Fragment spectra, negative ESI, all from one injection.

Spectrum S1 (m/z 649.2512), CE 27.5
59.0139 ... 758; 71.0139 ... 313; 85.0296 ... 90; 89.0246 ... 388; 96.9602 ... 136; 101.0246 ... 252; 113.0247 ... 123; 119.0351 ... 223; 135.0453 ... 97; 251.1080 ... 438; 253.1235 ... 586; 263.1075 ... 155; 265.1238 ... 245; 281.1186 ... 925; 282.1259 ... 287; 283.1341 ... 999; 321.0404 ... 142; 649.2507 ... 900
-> Ion C32H41O14-, likely [M-H]- of C32H42O14; structure open. (p = 0.79).
Peak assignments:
- 59.0139 C2H3O2-
- 71.0139 C3H3O2-
- 85.0296 C4H5O2-
- 89.0246 C3H5O3-
- 101.0246 C4H5O3-
- 113.0247 C5H5O3-
- 119.0351 C4H7O4-
- 135.0453 C8H7O2-
- 251.1080 C17H15O2-
- 253.1235 C17H17O2-
- 263.1075 C18H15O2-
- 265.1238 C18H17O2-
- 281.1186 C18H17O3-
- 282.1259 C18H18O3-•
- 283.1341 C18H19O3-
- 649.2507 precursor

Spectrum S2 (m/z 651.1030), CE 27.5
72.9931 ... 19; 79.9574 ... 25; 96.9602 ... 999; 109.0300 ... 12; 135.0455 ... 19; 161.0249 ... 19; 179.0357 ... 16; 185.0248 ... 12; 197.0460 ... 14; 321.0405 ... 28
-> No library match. Tentative formulas, best first: C28H27O16S-, score 0.87. The first would be C28H28O16S as [M-H]-.

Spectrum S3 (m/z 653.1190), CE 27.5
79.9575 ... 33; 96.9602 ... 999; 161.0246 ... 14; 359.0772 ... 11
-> Likely inorganic or metal-containing ion. (p = 0.80).

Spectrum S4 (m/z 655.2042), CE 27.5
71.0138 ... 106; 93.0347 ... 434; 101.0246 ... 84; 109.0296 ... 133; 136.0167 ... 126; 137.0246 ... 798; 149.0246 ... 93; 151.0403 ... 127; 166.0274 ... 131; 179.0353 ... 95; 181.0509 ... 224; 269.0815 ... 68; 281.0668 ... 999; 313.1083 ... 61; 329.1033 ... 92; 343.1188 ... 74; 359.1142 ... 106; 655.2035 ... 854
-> Ion formula probably C33H35O14-. (p = 0.71).
Peak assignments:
- 71.0138 C3H3O2-
- 93.0347 C6H5O-
- 101.0246 C4H5O3-
- 109.0296 C6H5O2-
- 136.0167 C7H4O3-•
- 137.0246 C7H5O3-
- 149.0246 C8H5O3-
- 151.0403 C8H7O3-
- 166.0274 C8H6O4-•
- 179.0353 C9H7O4-
- 181.0509 C9H9O4-
- 269.0815 C16H13O4-
- 281.0668 C13H13O7-
- 313.1083 C18H17O5-
- 329.1033 C18H17O6-
- 343.1188 C19H19O6-
- 359.1142 C19H19O7-
- 655.2035 precursor

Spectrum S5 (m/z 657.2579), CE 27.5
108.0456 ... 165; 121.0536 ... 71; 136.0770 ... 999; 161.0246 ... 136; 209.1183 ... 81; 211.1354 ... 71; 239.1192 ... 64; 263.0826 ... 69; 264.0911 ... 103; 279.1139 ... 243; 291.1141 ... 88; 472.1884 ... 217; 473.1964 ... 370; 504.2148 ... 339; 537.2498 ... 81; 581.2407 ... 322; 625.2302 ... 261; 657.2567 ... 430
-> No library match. No confident formula. Low-mass fragments fit 136.0770 C8H10NO-, 108.0456 C6H6NO-.

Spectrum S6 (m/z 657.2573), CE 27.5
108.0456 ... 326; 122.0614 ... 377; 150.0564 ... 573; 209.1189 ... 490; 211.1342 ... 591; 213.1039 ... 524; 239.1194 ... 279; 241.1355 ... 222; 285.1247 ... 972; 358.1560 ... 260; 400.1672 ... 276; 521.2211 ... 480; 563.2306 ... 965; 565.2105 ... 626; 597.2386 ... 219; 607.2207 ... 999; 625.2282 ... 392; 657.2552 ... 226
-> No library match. Tentative formulas, best first: C35H37N4O9-, score 0.15. Precursor loses C2H4O2 to 597.2386. Low-mass fragments fit 122.0614 C7H8NO-, 108.0456 C6H6NO-.

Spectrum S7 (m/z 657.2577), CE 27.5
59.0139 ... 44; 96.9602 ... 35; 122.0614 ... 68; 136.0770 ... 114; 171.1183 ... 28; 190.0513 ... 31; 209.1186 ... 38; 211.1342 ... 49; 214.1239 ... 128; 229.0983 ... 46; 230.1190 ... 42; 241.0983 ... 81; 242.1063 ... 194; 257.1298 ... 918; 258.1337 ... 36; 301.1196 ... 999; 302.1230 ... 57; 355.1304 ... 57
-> Ion formula probably C35H37N4O9-. (p = 0.63).
Peak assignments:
- 59.0139 C2H3O2-
- 122.0614 C7H8NO-
- 136.0770 C8H10NO-
- 211.1342 C12H19O3-
- 214.1239 C14H16NO-
- 229.0983 C13H13N2O2-
- 230.1190 C14H16NO2-
- 241.0983 C14H13N2O2-
- 242.1063 C14H14N2O2-•
- 257.1298 C15H17N2O2-
- 301.1196 C16H17N2O4-
- 355.1304 C19H19N2O5-

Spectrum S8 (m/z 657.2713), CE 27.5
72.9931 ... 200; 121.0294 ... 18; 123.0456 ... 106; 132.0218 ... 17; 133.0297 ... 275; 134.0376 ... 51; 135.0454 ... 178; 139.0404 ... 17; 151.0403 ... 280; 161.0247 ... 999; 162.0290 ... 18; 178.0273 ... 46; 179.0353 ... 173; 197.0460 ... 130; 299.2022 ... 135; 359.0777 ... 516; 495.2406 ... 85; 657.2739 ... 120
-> Ion formula probably C38H41O10-. (p = 0.51).
Peak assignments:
- 72.9931 C2HO3-
- 123.0456 C7H7O2-
- 133.0297 C8H5O2-
- 135.0454 C8H7O2-
- 151.0403 C8H7O3-
- 161.0247 C9H5O3-
- 179.0353 C9H7O4-
- 197.0460 C9H9O5-
- 299.2022 C20H27O2-
- 359.0777 C18H15O8-
- 495.2406 C29H35O7-
- 657.2739 precursor

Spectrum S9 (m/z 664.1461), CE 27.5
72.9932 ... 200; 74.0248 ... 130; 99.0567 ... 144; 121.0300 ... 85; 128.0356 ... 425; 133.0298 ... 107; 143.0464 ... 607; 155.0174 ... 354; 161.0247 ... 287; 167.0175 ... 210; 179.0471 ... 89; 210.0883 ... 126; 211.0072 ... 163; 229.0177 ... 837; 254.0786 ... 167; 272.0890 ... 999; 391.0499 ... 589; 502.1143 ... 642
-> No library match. No confident formula. Low-mass fragments fit 143.0464 C5H7N2O3-, 128.0356 C5H6NO3-, 99.0567 C4H7N2O-, 74.0248 C2H4NO2-, 72.9932 C2HO3-.

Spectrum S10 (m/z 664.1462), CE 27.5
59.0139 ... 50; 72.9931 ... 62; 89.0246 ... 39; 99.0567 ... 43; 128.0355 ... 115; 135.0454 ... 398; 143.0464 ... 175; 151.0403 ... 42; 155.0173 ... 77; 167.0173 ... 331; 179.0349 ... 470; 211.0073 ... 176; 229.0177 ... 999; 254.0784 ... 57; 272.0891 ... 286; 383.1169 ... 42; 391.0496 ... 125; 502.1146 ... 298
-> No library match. No confident formula. Low-mass fragments fit 143.0464 C5H7N2O3-, 128.0355 C5H6NO3-, 72.9931 C2HO3-.

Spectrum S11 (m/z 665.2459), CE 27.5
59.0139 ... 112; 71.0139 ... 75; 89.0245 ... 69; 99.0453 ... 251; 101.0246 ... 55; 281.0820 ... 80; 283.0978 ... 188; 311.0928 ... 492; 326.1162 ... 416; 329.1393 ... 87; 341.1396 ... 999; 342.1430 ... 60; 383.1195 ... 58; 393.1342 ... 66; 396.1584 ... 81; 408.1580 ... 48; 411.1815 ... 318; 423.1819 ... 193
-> Ion C32H41O15-, likely [M-H]- of C32H42O15; structure open. (p = 0.72).
Peak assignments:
- 59.0139 C2H3O2-
- 71.0139 C3H3O2-
- 89.0245 C3H5O3-
- 99.0453 C5H7O2-
- 101.0246 C4H5O3-
- 281.0820 C17H13O4-
- 283.0978 C17H15O4-
- 311.0928 C18H15O5-
- 326.1162 C19H18O5-•
- 329.1393 C19H21O5-
- 341.1396 C20H21O5-
- 383.1195 C14H23O12-
- 393.1342 C23H21O6-
- 411.1815 C24H27O6-
- 423.1819 C25H27O6-

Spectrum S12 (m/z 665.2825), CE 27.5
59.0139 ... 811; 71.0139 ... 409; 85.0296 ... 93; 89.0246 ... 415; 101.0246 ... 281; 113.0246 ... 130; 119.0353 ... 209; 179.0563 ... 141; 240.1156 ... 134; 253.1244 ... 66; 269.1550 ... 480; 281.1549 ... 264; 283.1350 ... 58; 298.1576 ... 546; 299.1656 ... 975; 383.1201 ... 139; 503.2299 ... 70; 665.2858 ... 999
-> Ion C33H45O14-, likely [M-H]- of C33H46O14; structure open. (p = 0.85).
Peak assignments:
- 59.0139 C2H3O2-
- 71.0139 C3H3O2-
- 85.0296 C4H5O2-
- 89.0246 C3H5O3-
- 101.0246 C4H5O3-
- 113.0246 C5H5O3-
- 119.0353 C4H7O4-
- 179.0563 C6H11O6-
- 240.1156 C16H16O2-•
- 253.1244 C17H17O2-
- 269.1550 C18H21O2-
- 281.1549 C19H21O2-
- 283.1350 C18H19O3-
- 298.1576 C19H22O3-•
- 299.1656 C19H23O3-
- 383.1201 C14H23O12-
- 503.2299 C27H35O9-
- 665.2858 precursor

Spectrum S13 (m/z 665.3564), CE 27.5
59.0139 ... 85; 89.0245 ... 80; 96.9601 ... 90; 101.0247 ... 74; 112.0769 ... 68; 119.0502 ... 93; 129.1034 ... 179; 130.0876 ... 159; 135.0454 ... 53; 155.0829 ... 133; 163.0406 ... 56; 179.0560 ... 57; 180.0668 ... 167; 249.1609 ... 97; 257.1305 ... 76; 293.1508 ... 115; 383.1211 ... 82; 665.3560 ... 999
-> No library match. Tentative formulas, best first: C36H49N4O8-, score 0.18. Low-mass fragments fit 155.0829 C7H11N2O2-, 130.0876 C6H12NO2-, 129.1034 C6H13N2O-, 112.0769 C6H10NO-, 101.0247 C4H5O3-, 89.0245 C3H5O3-, 59.0139 C2H3O2-.

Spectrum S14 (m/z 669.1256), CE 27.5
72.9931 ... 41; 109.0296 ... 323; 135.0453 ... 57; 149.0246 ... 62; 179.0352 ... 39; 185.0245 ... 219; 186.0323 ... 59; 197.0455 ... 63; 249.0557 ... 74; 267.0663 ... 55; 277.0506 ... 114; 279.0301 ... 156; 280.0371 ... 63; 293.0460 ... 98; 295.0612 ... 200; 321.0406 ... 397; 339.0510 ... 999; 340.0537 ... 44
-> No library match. Tentative formulas, best first: C35H25O14-, score 0.65. The first would be C35H26O14 as [M-H]-. Under C35H25O14-: main product ions: 339.0510 C18H11O7-, 295.0612 C17H11O5-, 293.0460 C17H9O5-, 277.0506 C17H9O4-, 267.0663 C16H11O4-, 249.0557 C16H9O3-, 197.0455 C9H9O5-, 149.0246 C8H5O3-, 135.0453 C8H7O2-, 109.0296 C6H5O2-, 72.9931 C2HO3-.

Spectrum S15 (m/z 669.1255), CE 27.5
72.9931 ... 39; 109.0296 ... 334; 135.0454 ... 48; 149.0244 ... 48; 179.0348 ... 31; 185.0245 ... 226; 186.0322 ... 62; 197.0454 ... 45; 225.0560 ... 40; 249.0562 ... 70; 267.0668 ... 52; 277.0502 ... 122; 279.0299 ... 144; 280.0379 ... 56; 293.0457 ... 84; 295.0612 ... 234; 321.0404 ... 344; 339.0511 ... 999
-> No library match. Tentative formulas, best first: C35H25O14-, score 0.62. The first would be C35H26O14 as [M-H]-. Under C35H25O14-: peaks explained: 339.0511 C18H11O7-, 295.0612 C17H11O5-, 293.0457 C17H9O5-, 277.0502 C17H9O4-, 267.0668 C16H11O4-, 249.0562 C16H9O3-, 225.0560 C14H9O3-, 197.0454 C9H9O5-, 149.0244 C8H5O3-, 135.0454 C8H7O2-, 109.0296 C6H5O2-.

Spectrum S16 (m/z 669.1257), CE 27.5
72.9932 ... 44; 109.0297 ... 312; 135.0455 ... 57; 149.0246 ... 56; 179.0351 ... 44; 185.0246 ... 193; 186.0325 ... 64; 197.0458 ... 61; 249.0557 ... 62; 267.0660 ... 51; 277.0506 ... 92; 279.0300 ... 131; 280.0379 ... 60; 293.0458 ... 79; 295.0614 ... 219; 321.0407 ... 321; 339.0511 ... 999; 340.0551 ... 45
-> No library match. Tentative formulas, best first: C35H25O14-, score 0.43. Low-mass fragments fit 109.0297 C6H5O2-.

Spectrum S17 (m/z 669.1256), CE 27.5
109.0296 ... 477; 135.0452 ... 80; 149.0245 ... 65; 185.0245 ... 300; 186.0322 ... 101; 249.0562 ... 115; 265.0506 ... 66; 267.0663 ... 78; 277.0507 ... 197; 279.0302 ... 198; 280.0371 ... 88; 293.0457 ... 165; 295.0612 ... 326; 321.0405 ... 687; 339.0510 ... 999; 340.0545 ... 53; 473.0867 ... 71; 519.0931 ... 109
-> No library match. Tentative formulas, best first: C35H25O14-, score 0.63. The first would be C35H26O14 as [M-H]-. Under C35H25O14-: peaks explained: 519.0931 C27H19O11-, 339.0510 C18H11O7-, 295.0612 C17H11O5-, 293.0457 C17H9O5-, 277.0507 C17H9O4-, 267.0663 C16H11O4-, 265.0506 C16H9O4-, 249.0562 C16H9O3-, 149.0245 C8H5O3-, 135.0452 C8H7O2-, 109.0296 C6H5O2-.

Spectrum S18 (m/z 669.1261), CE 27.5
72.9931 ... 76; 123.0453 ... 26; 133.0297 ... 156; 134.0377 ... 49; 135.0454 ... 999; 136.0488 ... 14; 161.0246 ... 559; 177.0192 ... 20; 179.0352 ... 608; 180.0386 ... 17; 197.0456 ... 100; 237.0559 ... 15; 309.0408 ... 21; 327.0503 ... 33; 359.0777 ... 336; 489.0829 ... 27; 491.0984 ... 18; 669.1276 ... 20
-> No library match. Tentative formulas, best first: C23H29N2O21-, score 0.19. Low-mass fragments fit 72.9931 C2HO3-.

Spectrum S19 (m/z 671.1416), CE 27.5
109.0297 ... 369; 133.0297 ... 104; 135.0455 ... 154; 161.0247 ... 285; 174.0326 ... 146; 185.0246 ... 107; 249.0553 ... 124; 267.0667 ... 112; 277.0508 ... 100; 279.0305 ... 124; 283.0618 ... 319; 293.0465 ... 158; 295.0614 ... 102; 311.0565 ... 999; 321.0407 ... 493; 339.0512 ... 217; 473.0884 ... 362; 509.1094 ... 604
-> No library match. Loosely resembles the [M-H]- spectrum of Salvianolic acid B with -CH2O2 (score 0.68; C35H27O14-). Tentative formulas, best first: C35H27O14-, score 0.33. Low-mass fragments fit 109.0297 C6H5O2-.

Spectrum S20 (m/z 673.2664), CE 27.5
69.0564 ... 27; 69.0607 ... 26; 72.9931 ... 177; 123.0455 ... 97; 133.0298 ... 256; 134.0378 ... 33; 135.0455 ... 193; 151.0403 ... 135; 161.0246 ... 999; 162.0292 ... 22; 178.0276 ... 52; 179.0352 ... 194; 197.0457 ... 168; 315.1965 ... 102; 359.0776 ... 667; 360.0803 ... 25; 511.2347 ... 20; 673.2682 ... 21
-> Ion formula probably C38H41O11-. (p = 0.51).
Peak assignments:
- 72.9931 C2HO3-
- 123.0455 C7H7O2-
- 133.0298 C8H5O2-
- 135.0455 C8H7O2-
- 151.0403 C8H7O3-
- 161.0246 C9H5O3-
- 179.0352 C9H7O4-
- 197.0457 C9H9O5-
- 315.1965 C20H27O3-
- 359.0776 C18H15O8-
- 673.2682 precursor

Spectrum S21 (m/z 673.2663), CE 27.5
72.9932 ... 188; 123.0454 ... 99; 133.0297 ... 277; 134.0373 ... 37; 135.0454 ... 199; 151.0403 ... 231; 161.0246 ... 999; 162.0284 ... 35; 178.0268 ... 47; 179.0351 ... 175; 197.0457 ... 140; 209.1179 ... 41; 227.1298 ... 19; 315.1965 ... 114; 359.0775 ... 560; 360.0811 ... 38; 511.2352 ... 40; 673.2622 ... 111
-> Ion formula probably C38H41O11-. (p = 0.51).
Peak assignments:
- 72.9932 C2HO3-
- 123.0454 C7H7O2-
- 133.0297 C8H5O2-
- 135.0454 C8H7O2-
- 151.0403 C8H7O3-
- 161.0246 C9H5O3-
- 179.0351 C9H7O4-
- 197.0457 C9H9O5-
- 209.1179 C12H17O3-
- 315.1965 C20H27O3-
- 359.0775 C18H15O8-
- 511.2352 C29H35O8-
- 673.2622 precursor

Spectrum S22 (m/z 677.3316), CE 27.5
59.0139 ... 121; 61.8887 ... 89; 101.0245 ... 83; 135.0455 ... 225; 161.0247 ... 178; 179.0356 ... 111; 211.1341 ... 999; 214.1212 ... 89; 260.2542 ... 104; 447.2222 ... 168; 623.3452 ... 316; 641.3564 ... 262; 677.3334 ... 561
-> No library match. No confident formula. Precursor loses HCl to 641.3564. Low-mass fragments fit 101.0245 C4H5O3-, 59.0139 C2H3O2-.

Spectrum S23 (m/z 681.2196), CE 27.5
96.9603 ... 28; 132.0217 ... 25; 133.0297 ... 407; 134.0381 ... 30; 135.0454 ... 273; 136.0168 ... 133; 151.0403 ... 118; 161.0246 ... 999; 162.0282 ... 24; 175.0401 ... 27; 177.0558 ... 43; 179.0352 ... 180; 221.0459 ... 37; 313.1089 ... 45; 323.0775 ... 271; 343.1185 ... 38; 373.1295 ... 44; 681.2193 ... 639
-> Tentatively COc1cc(C2OCC3C(c4ccc(OC5OC(COC(=O)C=Cc6ccc(O)c(O)c6)C(O)C(O)C5O)c(OC)c4)OCC23)ccc1O or a related isomer (C35H38O14, [M-H]-). Class: Lignan glycosides. (p = 0.51).
Chance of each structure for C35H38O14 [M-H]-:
- COc1cc(C2OCC3C(c4ccc(OC5OC(COC(=O)C=Cc6ccc(O)c(O)c6)C(O)C(O)C5O)c(OC)c4)OCC23)ccc1O, p=0.11
- none of these, p=0.89
Peak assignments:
- 133.0297 C8H5O2-
- 135.0454 C8H7O2-
- 136.0168 C7H4O3-•
- 151.0403 C8H7O3-
- 161.0246 C9H5O3-
- 177.0558 C10H9O3-
- 179.0352 C9H7O4-
- 313.1089 C18H17O5-
- 323.0775 C15H15O8-
- 373.1295 C20H21O7-
- 681.2193 precursor

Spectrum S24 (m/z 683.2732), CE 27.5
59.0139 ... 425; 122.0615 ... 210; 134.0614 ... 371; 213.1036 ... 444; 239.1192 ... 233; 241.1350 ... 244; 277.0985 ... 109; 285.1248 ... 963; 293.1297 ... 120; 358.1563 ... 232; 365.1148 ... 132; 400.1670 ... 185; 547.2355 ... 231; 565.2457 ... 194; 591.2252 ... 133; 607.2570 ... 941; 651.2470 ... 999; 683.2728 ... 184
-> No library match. No confident formula. Precursor loses CH4O to 651.2470. Low-mass fragments fit 122.0615 C7H8NO-, 59.0139 C2H3O2-.

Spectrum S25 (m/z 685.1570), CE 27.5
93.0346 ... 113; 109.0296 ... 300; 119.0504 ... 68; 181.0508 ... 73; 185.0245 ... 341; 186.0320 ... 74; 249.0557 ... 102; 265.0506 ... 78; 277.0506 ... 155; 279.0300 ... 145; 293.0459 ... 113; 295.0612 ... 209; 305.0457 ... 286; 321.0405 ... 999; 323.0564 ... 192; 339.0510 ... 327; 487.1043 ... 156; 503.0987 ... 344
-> Tentatively O=C(C=Cc1ccc(O)c2c1C(C(=O)OC(Cc1ccc(O)cc1)C(=O)O)C(c1ccc(O)c(O)c1)O2)OC(Cc1ccc(O)cc1)C(=O)O or a related isomer (C36H30O14, [M-H]-). Class: 2-arylbenzofuran flavonoids. (p = 0.51).
Chance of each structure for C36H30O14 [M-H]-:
- O=C(C=Cc1ccc(O)c2c1C(C(=O)OC(Cc1ccc(O)cc1)C(=O)O)C(c1ccc(O)c(O)c1)O2)OC(Cc1ccc(O)cc1)C(=O)O, p=0.33
- O=C(C=Cc1ccc(O)c2c1C(C(=O)OC(Cc1ccc(O)c(O)c1)C(=O)O)C(c1ccc(O)c(O)c1)O2)OC(Cc1ccccc1)C(=O)O, p=0.03
- none of these, p=0.64
Peak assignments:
- 93.0346 C6H5O-
- 109.0296 C6H5O2-
- 119.0504 C8H7O-
- 181.0508 C9H9O4-
- 249.0557 C16H9O3-
- 265.0506 C16H9O4-
- 277.0506 C17H9O4-
- 293.0459 C17H9O5-
- 295.0612 C17H11O5-
- 323.0564 C18H11O6-
- 339.0510 C18H11O7-
- 487.1043 C27H19O9-
- 503.0987 C27H19O10-
